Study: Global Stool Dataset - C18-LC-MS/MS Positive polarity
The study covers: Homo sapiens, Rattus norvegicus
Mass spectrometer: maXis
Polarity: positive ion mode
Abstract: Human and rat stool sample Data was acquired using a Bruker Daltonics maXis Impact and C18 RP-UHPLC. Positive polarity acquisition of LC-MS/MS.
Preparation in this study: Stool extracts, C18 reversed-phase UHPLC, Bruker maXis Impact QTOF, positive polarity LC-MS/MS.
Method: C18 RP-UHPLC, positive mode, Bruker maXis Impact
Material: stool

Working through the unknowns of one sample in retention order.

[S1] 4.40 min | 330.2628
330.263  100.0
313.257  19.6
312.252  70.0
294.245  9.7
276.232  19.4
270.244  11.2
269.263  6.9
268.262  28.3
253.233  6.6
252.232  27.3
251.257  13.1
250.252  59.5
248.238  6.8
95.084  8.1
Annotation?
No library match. Ranked ion formulas (unconfirmed): C18H36NO4+ 0.96. The first would be C18H35NO4 as [M+H]+. Assuming C18H36NO4+: fragments: 312.252 C18H34NO3+, 276.232 C18H30NO+, 268.262 C17H34NO+, 252.232 C16H30NO+, 250.252 C17H32N+. Precursor loses H2O to 312.252, 3 H2O to 276.232.

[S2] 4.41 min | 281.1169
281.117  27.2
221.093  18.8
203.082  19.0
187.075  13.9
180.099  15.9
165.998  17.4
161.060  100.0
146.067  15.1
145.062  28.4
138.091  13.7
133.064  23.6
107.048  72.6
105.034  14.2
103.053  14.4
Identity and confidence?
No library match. No confident formula.

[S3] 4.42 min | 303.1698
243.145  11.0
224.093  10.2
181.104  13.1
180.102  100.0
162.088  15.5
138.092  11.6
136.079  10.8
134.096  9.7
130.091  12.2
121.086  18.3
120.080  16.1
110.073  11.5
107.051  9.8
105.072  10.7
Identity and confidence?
C17H23N2O3+; most likely C17H22N2O3 as [M+H]+. No structure assigned.
Annotated peaks: m/z 120.080 C8H10N+ (loss of C9H13NO3); m/z 121.086 C5H13O3+ (loss of C12H10N2); m/z 134.096 C9H12N+ (loss of C8H11NO3); m/z 138.092 C8H12NO+ (loss of C9H11NO2); m/z 180.102 C10H14NO2+ (loss of C7H9NO); m/z 224.093 C14H12N2O+•

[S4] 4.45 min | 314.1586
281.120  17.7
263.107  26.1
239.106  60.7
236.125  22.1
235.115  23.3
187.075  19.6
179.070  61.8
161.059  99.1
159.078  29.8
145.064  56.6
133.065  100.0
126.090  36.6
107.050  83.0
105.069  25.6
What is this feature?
Ion formula probably C15H24NO6+.
Annotated peaks: m/z 105.069 C8H9+; m/z 107.050 C7H7O+; m/z 126.090 C7H12NO+ (loss of C8H12O5); m/z 133.065 C9H9O+ (loss of C6H15NO5); m/z 145.064 C10H9O+ (loss of C5H15NO5); m/z 161.059 C10H9O2+ (loss of C5H15NO4); m/z 179.070 C10H11O3+ (loss of C5H13NO3); m/z 187.075 C12H11O2+ (loss of C3H13NO4)

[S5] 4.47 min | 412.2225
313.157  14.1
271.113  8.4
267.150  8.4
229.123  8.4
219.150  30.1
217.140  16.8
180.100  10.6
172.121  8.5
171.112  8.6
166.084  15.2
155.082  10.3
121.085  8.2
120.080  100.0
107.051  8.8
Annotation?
Tentatively Val-Phe-Phe, CC(C)C(N)C(=O)NC(Cc1ccccc1)C(=O)NC(Cc1ccccc1)C(=O)O or a related isomer (C23H29N3O4, [M+H]+).
Candidates for C23H29N3O4 [M+H]+, with the chance of each: Val-Phe-Phe, CC(C)C(N)C(=O)NC(Cc1ccccc1)C(=O)NC(Cc1ccccc1)C(=O)O (0.40); Phe-Phe-Val, CC(C)C(NC(=O)C(Cc1ccccc1)NC(=O)C(N)Cc1ccccc1)C(=O)O (0.08); Phe-Val-Phe, CC(C)C(NC(=O)C(N)Cc1ccccc1)C(=O)NC(Cc1ccccc1)C(=O)O (0.07); CC(C)(C)OC(=O)NC(Cc1ccccc1)C(=O)NC(Cc1ccccc1)C(N)=O (0.03); other (0.42)
Annotated peaks: m/z 120.080 C8H10N+; m/z 155.082 C7H11N2O2+; m/z 171.112 C8H15N2O2+; m/z 180.100 C10H14NO2+; m/z 313.157 C21H19N3+•

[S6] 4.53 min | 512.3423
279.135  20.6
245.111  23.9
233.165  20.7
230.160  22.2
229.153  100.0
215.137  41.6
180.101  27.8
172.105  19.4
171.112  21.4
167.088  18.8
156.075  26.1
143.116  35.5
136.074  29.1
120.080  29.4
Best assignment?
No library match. No confident formula. By mass alone: 120.080 C8H10N+.

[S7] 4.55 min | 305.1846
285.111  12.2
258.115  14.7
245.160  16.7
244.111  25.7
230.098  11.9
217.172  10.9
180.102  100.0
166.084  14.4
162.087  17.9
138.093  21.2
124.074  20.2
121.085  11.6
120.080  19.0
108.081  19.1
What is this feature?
Ion formula C17H25N2O3+; adduct and structure open. A better scan would help confirm this.

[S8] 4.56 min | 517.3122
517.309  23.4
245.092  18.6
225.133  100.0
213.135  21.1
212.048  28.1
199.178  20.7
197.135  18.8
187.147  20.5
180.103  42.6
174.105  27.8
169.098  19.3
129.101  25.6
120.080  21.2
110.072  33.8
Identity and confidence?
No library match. No confident formula. By mass alone: 120.080 C8H10N+.

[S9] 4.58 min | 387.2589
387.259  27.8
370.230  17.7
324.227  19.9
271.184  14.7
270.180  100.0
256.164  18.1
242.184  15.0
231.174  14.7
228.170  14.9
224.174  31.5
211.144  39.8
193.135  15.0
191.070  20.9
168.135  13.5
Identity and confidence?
C18H35N4O5+; most likely C18H34N4O5 as [M+H]+. No structure assigned. A better scan would help confirm this.
Annotated peaks: m/z 191.070 C11H11O3+ (loss of C7H24N4O2); m/z 211.144 C11H19N2O2+ (loss of C7H16N2O3); m/z 224.174 C12H22N3O+ (loss of C6H13NO4); m/z 228.170 C11H22N3O2+ (loss of C7H13NO3); m/z 231.174 C16H23O+ (loss of C2H12N4O4); m/z 256.164 C12H22N3O3+ (loss of C6H13NO2); m/z 270.180 C13H24N3O3+ (loss of C5H11NO2); m/z 324.227 C17H30N3O3+ (loss of CH5NO2); m/z 387.259 C18H35N4O5+ (precursor)

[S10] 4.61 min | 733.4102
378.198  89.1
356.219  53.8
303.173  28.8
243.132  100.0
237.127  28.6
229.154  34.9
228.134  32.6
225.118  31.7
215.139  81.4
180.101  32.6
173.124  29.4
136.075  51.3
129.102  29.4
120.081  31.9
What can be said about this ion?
Ion formula probably C36H57N6O10+. A better scan would help confirm this.
Annotated peaks: m/z 120.081 C8H10N+; m/z 129.102 C6H13N2O+; m/z 136.075 C8H10NO+; m/z 180.101 C10H14NO2+; m/z 215.139 C10H19N2O3+; m/z 225.118 C6H17N4O5+; m/z 228.134 C10H18N3O3+; m/z 229.154 C11H21N2O3+; m/z 237.127 C17H17O+; m/z 303.173 C22H23O+

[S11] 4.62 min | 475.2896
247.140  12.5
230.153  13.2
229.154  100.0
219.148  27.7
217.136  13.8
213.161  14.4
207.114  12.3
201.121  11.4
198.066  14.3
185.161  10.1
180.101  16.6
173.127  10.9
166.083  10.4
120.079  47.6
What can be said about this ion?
Ion formula probably C25H39N4O5+.
Annotated peaks: m/z 173.127 C8H17N2O2+; m/z 180.101 C10H14NO2+; m/z 198.066 C11H8N3O+; m/z 219.148 C13H19N2O+; m/z 229.154 C11H21N2O3+; m/z 230.153 C15H20NO+; m/z 247.140 C9H19N4O4+

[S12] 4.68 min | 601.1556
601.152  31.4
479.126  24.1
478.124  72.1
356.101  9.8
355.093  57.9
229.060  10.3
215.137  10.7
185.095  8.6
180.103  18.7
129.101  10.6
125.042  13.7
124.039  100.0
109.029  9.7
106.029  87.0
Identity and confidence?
Tentatively Nicofuranose, O=C(OCC1OC(O)(COC(=O)c2cccnc2)C(OC(=O)c2cccnc2)C1OC(=O)c1cccnc1)c1cccnc1 or a related isomer (C30H24N4O10, [M+H]+). Class: Carboxylic acids and derivatives.
Candidates for C30H24N4O10 [M+H]+, with the chance of each: Nicofuranose, O=C(OCC1OC(O)(COC(=O)c2cccnc2)C(OC(=O)c2cccnc2)C1OC(=O)c1cccnc1)c1cccnc1 (0.35); O=C(OC1C(O)C(O)C(OC(=O)c2cccnc2)C(OC(=O)c2cccnc2)C1OC(=O)c1cccnc1)c1cccnc1 (0.08); O=C(OCC1OC(OC(=O)c2cccnc2)C(OC(=O)c2cccnc2)C(OC(=O)c2cccnc2)C1O)c1cccnc1 (in silico) (0.03); O=C(OCC1OC(OC(=O)c2cccnc2)C(O)C(OC(=O)c2cccnc2)C1OC(=O)c1cccnc1)c1cccnc1 (in silico) (0.03); other (0.51)
Annotated peaks: m/z 106.029 C6H4NO+; m/z 109.029 C6H5O2+; m/z 124.039 C6H6NO2+; m/z 185.095 C13H13O+; m/z 229.060 C12H9N2O3+; m/z 355.093 C18H15N2O6+; m/z 356.101 C21H14N3O3+; m/z 478.124 C24H20N3O8+ (loss of C6H5NO2); m/z 601.152 C30H25N4O10+ (precursor)

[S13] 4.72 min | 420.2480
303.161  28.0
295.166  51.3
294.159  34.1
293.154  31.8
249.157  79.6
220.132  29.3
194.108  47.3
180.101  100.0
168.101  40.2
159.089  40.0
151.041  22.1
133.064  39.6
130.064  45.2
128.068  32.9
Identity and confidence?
Ion formula probably C22H34N3O5+. A better scan would help confirm this.
Annotated peaks: m/z 133.064 C9H9O+; m/z 168.101 C9H14NO2+; m/z 180.101 C10H14NO2+; m/z 194.108 C15H14+•; m/z 220.132 C13H18NO2+; m/z 293.154 C20H21O2+ (loss of C2H13N3O3); m/z 294.159 C20H22O2+•; m/z 295.166 C15H23N2O4+ (loss of C7H11NO); m/z 303.161 C21H21NO+•

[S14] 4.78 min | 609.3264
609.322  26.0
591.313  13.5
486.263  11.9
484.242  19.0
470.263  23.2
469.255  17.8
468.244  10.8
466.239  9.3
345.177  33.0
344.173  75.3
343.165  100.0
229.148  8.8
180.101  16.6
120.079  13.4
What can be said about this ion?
Ion formula probably C33H45N4O7+.
Annotated peaks: m/z 180.101 C10H14NO2+; m/z 343.165 C19H23N2O4+; m/z 344.173 C19H24N2O4+•; m/z 469.255 C28H37O6+ (loss of C5H8N4O); m/z 470.263 C26H36N3O5+ (loss of C7H9NO2); m/z 484.242 C26H34N3O6+ (loss of C7H11NO); m/z 486.263 C31H36NO4+ (loss of C2H9N3O3); m/z 591.313 C33H43N4O6+ (loss of H2O); m/z 609.322 C33H45N4O7+ (precursor)

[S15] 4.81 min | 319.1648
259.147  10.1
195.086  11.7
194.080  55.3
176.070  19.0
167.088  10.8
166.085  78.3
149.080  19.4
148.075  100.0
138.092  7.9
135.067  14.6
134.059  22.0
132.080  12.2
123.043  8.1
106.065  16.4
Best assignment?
C17H23N2O4+; most likely C17H22N2O4 as [M+H]+. No structure assigned.
Annotated peaks: m/z 106.065 C7H8N+; m/z 123.043 C7H7O2+ (loss of C10H16N2O2); m/z 132.080 C9H10N+ (loss of C8H13NO4); m/z 134.059 C8H8NO+ (loss of C9H15NO3); m/z 135.067 C8H9NO+•; m/z 138.092 C8H12NO+ (loss of C9H11NO3); m/z 148.075 C9H10NO+ (loss of C8H13NO3); m/z 176.070 C10H10NO2+ (loss of C7H13NO2); m/z 194.080 C10H12NO3+ (loss of C7H11NO)

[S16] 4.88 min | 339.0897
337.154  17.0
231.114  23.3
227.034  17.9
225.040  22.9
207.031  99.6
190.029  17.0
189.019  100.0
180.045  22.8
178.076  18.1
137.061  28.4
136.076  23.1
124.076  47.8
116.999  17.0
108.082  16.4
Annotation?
Reads as siloxane background ion. A better scan would help confirm this.

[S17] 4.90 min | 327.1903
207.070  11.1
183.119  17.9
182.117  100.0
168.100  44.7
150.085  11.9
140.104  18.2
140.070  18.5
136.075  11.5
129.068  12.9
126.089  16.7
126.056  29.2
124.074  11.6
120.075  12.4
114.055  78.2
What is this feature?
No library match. No confident formula. By mass alone: 136.075 C8H10NO+, 114.055 C5H8NO2+.

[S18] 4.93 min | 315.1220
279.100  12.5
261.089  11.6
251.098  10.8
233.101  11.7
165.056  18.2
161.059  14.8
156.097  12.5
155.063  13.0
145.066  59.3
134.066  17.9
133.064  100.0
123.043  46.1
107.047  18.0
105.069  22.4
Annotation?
Ion formula C18H19O5+; adduct and structure open. A better scan would help confirm this.

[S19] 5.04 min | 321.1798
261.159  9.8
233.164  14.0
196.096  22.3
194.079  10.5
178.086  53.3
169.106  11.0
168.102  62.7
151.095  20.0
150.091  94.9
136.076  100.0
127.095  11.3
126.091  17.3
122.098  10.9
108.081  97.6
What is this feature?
Ion formula probably C17H25N2O4+. This ion alone may not settle the call.
Annotated peaks: m/z 108.081 C7H10N+; m/z 126.091 C7H12NO+ (loss of C10H13NO3); m/z 136.076 C8H10NO+ (loss of C9H15NO3); m/z 150.091 C9H12NO+ (loss of C8H13NO3); m/z 168.102 C9H14NO2+ (loss of C8H11NO2); m/z 178.086 C10H12NO2+ (loss of C7H13NO2); m/z 196.096 C10H14NO3+ (loss of C7H11NO); m/z 233.164 C14H21N2O+ (loss of C3H4O3); m/z 261.159 C15H21N2O2+ (loss of C2H4O2)

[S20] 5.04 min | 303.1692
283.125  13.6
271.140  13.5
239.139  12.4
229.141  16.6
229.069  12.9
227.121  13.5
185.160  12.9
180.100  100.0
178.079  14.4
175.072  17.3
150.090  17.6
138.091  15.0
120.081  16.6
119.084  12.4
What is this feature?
Ion formula probably C17H23N2O3+. A better scan would help confirm this. Some main peaks are unassigned, so the spectrum may be mixed.

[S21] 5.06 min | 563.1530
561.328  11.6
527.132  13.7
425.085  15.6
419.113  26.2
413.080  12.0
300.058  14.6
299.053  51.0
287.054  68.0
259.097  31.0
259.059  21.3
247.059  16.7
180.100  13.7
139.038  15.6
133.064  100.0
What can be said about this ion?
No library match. Ranked ion formulas (unconfirmed): C22H31N2O13S+ 0.15. Precursor loses 2 H2O to 527.132.

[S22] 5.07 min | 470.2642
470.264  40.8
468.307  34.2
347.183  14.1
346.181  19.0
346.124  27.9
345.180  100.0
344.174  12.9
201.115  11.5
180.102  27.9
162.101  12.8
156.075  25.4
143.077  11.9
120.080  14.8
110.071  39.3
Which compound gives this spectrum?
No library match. No confident formula. By mass alone: 120.080 C8H10N+.

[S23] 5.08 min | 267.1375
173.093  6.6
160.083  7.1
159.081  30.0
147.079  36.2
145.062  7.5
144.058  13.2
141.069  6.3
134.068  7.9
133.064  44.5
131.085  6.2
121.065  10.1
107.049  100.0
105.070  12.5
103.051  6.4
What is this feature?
C18H19O2+; most likely C18H18O2 as [M+H]+. No structure assigned.
Candidates for C18H18O2 [M+H]+, with the chance of each: 4b,5,6,10b,11,12-hexahydrochrysene-2,8-diol, Oc1ccc2c(c1)CCC1c3ccc(O)cc3CCC21 (0.08); Oc1ccc2c(c1)CCC1(C2)Cc2ccc(O)cc2C1 (0.05); Oc1ccc2c(c1)CC1(CC2)Cc2ccc(O)cc2C1 (0.04); other (0.83)
Annotated peaks: m/z 105.070 C8H9+ (loss of C10H10O2); m/z 107.049 C7H7O+ (loss of C11H12O); m/z 121.065 C8H9O+ (loss of C10H10O); m/z 131.085 C10H11+ (loss of C8H8O2); m/z 133.064 C9H9O+ (loss of C9H10O); m/z 141.069 C11H9+ (loss of C7H10O2); m/z 147.079 C10H11O+ (loss of C8H8O); m/z 159.081 C11H11O+ (loss of C7H8O)

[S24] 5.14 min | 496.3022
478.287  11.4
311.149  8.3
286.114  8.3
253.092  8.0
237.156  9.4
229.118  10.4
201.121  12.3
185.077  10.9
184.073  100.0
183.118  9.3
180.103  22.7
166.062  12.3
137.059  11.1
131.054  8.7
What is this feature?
A weak lead: PC 15:0, C23H46NO8P, [M+H]+.
Annotated peaks: m/z 137.059 C8H9O2+; m/z 166.062 C5H13NO3P+; m/z 184.073 C5H15NO4P+

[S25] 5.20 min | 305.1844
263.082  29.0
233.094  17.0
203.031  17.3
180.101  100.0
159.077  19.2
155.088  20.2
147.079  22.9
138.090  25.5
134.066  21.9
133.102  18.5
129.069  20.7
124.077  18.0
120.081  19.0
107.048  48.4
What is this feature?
Ion formula probably C17H25N2O3+. A better scan would help confirm this.

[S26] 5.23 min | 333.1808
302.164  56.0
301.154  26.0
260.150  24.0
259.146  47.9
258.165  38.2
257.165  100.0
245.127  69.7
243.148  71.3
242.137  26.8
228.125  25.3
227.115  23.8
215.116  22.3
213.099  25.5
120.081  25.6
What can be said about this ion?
C18H25N2O4+; most likely C18H24N2O4 as [M+H]+. No structure assigned.
Annotated peaks: m/z 120.081 C8H10N+; m/z 213.099 C10H15NO4+•; m/z 215.116 C13H15N2O+ (loss of C5H10O3); m/z 227.115 C11H17NO4+•; m/z 228.125 C14H16N2O+•; m/z 242.137 C12H20NO4+ (loss of C6H5N); m/z 243.148 C15H19N2O+ (loss of C3H6O3); m/z 245.127 C14H17N2O2+ (loss of C4H8O2); m/z 257.165 C16H21N2O+ (loss of C2H4O3); m/z 301.154 C17H21N2O3+ (loss of CH4O)

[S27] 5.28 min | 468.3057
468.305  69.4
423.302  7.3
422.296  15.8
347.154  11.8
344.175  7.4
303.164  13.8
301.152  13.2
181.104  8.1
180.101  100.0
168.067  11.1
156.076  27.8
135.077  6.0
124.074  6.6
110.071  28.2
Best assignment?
C24H42N3O6+; most likely C24H41N3O6 as [M+H]+. No structure assigned. A better scan would help confirm this.
Annotated peaks: m/z 110.071 C5H8N3+; m/z 156.076 C6H10N3O2+; m/z 180.101 C10H14NO2+; m/z 301.152 C14H23NO6+•; m/z 468.305 C24H42N3O6+ (precursor)

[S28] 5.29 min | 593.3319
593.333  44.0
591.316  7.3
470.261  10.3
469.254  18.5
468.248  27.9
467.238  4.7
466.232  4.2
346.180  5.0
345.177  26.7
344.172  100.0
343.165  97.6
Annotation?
C33H45N4O6+; most likely C33H44N4O6 as [M+H]+. No structure assigned. Class: Tetrapyrroles and derivatives.
Candidates for C33H44N4O6 [M+H]+, with the chance of each: CCC1=C(C)C(=O)NC1CC1=NC(=Cc2[nH]c(CC3NC(=O)C(CC)C3C)c(C)c2CCC(=O)O)C(CCC(=O)O)=C1C (in silico) (0.12); CCC=C(C)C(Cc1[nH]c(C=C2N=C(CC3NC(=O)C(C)=C3CC)C(C)=C2CCC(=O)O)c(CCC(=O)O)c1C)NC=O (0.04); other (0.84)
Annotated peaks: m/z 343.165 C19H23N2O4+; m/z 344.172 C19H24N2O4+•; m/z 466.232 C26H32N3O5+ (loss of C7H13NO); m/z 468.248 C26H34N3O5+ (loss of C7H11NO); m/z 469.254 C26H35N3O5+•; m/z 470.261 C26H36N3O5+ (loss of C7H9NO); m/z 593.333 C33H45N4O6+ (precursor)

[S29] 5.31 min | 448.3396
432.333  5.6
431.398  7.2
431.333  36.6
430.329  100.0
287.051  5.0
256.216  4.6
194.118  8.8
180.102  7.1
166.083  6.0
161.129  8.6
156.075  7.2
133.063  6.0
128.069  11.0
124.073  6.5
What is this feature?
Ion formula probably C27H46NO4+. A better scan would help confirm this.
Annotated peaks: m/z 128.069 C6H10NO2+; m/z 180.102 C10H14NO2+; m/z 194.118 C11H16NO2+; m/z 430.329 C27H44NO3+ (loss of H2O)
